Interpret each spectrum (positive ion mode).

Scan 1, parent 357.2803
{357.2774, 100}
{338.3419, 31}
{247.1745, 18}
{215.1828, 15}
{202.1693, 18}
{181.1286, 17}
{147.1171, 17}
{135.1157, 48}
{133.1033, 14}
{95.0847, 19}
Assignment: Composition C24H37O2+; not identified further. This scan alone may not settle the call. RT 8.5 min.

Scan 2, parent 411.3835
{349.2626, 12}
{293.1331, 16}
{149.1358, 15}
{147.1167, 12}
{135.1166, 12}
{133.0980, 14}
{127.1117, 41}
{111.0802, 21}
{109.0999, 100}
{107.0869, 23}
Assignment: Main product ions: 147.1167 C11H15+, 135.1166 C10H15+, 127.1117 C8H15O+, 111.0802 C7H11O+. Best ion formula, uncertain: C26H51O3+. RT 8.4 min.

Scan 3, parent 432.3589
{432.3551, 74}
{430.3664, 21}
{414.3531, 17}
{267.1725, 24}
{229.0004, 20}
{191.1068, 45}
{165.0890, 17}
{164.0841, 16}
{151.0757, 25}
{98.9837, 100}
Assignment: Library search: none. Formula: undetermined. RT 8.5 min.

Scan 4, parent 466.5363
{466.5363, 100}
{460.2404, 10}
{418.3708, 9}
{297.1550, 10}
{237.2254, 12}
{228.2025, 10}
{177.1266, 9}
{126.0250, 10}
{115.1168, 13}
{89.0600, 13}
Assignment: Best ion formula, uncertain: C32H68N+. This scan alone may not settle the call. RT 8.5 min.

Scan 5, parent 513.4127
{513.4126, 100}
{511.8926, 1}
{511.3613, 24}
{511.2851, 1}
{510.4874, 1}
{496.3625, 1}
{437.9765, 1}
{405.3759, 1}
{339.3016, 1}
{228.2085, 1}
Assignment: Best ion formula, uncertain: C28H58NaO6+. Another ion of the same compound would help confirm this. RT 8.5 min.

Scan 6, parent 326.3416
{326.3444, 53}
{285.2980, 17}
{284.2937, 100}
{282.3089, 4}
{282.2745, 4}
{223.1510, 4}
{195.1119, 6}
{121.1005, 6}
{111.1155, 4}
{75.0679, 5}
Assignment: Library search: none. Ranked ion formulas (unconfirmed): C21H44NO+ (score 0.49, explains 37%). Neutral losses: C3H6 to 284.2937. Small ions: 121.1005 C9H13+. RT 8.5 min.

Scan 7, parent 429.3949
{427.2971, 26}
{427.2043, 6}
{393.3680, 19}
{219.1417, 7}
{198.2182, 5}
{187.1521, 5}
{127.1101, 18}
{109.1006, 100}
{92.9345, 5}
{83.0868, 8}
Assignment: Best ion formula, uncertain: C26H53O4+. RT 8.4 min.

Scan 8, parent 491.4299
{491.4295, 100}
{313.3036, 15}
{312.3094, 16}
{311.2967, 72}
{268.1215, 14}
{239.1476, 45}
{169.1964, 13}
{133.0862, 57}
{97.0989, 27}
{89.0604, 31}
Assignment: Composition C28H59O6+; not identified further. This scan alone may not settle the call. RT 8.5 min.

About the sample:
Species: Homo sapiens
MS platform: maXis
Study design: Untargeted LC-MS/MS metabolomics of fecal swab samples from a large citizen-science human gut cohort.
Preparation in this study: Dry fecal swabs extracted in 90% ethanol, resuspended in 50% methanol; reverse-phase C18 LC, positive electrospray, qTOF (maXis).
Material: feces
Clinical group: healthy
Extract: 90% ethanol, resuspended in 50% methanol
Study: AmericanGut3K dataset
Accession: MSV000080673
